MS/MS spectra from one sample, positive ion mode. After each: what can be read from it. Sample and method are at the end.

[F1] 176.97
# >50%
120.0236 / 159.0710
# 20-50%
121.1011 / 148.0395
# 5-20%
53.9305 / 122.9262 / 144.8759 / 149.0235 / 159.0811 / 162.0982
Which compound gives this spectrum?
No annotation. Retention time: 19.8 min.

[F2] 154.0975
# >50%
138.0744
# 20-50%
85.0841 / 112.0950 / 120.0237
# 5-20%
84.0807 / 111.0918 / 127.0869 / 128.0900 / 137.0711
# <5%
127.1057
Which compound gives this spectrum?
Unknown. Retention time: 20.1 min.

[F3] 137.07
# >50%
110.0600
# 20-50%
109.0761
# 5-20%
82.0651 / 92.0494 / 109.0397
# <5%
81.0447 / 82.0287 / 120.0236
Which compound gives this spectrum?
Not annotated. Retention time: 20.2 min.

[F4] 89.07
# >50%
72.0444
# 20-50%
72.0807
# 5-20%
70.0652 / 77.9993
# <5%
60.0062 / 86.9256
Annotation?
Unassigned. Retention time: 20.2 min.

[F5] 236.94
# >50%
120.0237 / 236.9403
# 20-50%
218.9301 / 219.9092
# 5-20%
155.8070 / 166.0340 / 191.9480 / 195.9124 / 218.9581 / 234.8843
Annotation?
Reads as inorganic or metal-containing ion. (p = 0.80). Retention time: 20.4 min.

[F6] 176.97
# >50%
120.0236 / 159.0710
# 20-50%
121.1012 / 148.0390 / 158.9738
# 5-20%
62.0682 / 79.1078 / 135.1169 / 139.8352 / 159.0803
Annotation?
No annotation. Retention time: 20.8 min.

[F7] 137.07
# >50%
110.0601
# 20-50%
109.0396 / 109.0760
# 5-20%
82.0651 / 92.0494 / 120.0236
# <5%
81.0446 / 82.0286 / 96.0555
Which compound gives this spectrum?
Not annotated. Retention time: 21.2 min.

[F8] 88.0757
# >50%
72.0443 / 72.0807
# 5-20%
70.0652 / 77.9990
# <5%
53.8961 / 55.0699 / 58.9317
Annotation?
Unassigned. Retention time: 21.2 min.

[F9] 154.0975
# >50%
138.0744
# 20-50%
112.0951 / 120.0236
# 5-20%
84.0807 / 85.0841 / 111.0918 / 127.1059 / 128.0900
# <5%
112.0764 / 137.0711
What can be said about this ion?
No annotation. Retention time: 21.2 min.

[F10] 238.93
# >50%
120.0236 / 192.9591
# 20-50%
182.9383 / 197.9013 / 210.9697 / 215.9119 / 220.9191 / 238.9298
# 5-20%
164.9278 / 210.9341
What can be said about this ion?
Reads as inorganic or metal-containing ion. (p = 0.80). Retention time: 21.4 min.

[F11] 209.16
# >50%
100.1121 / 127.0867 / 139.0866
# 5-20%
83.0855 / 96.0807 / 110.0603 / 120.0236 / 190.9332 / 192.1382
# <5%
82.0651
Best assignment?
No confident match or formula. Retention time: 21.5 min.

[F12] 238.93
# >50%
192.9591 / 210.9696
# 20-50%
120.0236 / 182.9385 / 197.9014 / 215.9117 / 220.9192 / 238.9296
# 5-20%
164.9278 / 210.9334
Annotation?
Reads as inorganic or metal-containing ion. (p = 0.80). Retention time: 22.4 min.

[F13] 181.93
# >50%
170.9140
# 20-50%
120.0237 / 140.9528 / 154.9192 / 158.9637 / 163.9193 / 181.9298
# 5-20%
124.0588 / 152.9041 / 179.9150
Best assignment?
Reads as inorganic or metal-containing ion. (p = 0.80). Retention time: 22.6 min.

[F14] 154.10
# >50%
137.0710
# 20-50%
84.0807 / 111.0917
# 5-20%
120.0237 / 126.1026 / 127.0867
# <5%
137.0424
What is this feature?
Unassigned. Retention time: 22.6 min.

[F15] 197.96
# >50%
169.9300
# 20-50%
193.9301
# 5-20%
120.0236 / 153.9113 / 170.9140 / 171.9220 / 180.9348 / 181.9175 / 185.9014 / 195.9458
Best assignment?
Reads as inorganic or metal-containing ion. (p = 0.80). Retention time: 23.7 min.

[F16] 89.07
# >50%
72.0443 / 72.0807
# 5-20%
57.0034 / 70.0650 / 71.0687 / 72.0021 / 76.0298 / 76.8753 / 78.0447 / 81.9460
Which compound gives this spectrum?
No confident match or formula. Retention time: 24.2 min.

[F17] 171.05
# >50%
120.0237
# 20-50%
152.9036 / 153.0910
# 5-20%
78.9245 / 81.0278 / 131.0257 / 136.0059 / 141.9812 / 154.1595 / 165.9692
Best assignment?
No confident match or formula. Retention time: 25.3 min.

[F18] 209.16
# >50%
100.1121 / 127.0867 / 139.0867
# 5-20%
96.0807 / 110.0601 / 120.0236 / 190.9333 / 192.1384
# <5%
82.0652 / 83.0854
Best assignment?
Unassigned. Retention time: 25.6 min.

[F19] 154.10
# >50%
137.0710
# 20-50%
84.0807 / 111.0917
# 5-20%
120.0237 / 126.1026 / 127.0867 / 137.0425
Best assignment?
Unassigned. Retention time: 25.7 min.

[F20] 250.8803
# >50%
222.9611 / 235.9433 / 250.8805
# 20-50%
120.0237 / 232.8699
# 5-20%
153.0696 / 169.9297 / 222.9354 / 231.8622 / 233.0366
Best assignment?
Reads as inorganic or metal-containing ion. (p = 0.80). Retention time: 26.4 min.

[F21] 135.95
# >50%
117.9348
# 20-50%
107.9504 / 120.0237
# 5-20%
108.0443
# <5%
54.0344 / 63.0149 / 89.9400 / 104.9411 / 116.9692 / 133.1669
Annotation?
Reads as inorganic or metal-containing ion. (p = 0.80). Retention time: 26.5 min.

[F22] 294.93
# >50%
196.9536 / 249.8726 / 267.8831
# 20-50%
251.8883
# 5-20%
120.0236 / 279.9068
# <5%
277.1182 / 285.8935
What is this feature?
Reads as inorganic or metal-containing ion. (p = 0.80). Retention time: 26.5 min.

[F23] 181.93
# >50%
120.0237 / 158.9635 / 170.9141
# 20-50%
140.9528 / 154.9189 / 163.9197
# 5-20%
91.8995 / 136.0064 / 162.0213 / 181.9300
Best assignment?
Reads as inorganic or metal-containing ion. (p = 0.80). Retention time: 26.9 min.

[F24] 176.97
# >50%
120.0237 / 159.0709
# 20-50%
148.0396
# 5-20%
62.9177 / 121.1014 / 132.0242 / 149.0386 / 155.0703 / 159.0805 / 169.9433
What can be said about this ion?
Unassigned. Retention time: 27.0 min.

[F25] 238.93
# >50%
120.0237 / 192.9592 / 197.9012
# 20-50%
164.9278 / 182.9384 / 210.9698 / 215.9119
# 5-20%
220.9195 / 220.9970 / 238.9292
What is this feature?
Reads as inorganic or metal-containing ion. (p = 0.80). Retention time: 27.3 min.

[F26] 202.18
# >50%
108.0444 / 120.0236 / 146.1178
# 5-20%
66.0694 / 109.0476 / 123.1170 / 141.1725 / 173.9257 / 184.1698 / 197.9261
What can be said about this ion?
No confident match or formula. Retention time: 27.5 min.

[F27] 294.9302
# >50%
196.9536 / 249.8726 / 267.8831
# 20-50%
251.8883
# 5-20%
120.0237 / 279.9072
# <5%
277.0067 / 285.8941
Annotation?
Reads as inorganic or metal-containing ion. (p = 0.80). Retention time: 27.6 min.

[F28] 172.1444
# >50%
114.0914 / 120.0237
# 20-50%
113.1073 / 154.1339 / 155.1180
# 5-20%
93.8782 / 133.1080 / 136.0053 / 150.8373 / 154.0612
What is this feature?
No confident match or formula. Retention time: 27.7 min.

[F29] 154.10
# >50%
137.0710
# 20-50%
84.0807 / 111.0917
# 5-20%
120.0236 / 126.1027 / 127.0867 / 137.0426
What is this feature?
Unknown. Retention time: 27.7 min.

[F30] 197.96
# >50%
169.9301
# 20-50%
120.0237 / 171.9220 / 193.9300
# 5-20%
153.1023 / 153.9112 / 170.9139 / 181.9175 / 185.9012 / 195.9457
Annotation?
Reads as inorganic or metal-containing ion. (p = 0.80). Retention time: 27.8 min.

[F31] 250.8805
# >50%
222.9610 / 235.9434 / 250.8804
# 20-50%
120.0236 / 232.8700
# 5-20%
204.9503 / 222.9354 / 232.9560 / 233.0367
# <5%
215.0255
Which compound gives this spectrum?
Reads as inorganic or metal-containing ion. (p = 0.80). Retention time: 27.9 min.

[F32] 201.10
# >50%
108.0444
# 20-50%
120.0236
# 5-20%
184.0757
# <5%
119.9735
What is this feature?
Unknown. Retention time: 28.3 min.

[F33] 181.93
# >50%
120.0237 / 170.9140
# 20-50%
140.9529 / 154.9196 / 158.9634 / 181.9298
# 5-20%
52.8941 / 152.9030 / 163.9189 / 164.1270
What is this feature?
Reads as inorganic or metal-containing ion. (p = 0.80). Retention time: 28.7 min.

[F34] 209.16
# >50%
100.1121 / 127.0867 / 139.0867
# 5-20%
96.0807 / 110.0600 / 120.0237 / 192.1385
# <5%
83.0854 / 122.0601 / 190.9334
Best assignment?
No confident match or formula. Retention time: 28.8 min.

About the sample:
Source given for the study: environmental samples
Instrument: LTQ Orbitrap Velos Pro
Run details: treatment: DBNPA biocide; microcosm type: biotic; setting: Laurel stream; material: stream water; time: day 28; health: hydraulic fracturing impacted
Dataset: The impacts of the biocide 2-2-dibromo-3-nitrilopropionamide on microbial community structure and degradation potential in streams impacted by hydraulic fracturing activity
